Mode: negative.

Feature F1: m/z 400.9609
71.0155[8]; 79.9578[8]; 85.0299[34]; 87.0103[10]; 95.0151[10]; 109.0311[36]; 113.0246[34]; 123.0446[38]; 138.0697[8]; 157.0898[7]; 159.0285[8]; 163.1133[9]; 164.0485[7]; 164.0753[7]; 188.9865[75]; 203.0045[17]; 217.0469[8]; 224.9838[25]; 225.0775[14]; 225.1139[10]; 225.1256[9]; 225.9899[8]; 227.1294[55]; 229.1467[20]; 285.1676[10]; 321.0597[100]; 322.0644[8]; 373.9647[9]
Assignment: Unknown. Retention time: 130 s. Collision energy 15.

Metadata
MS platform: Waters SYNAPT G2-S
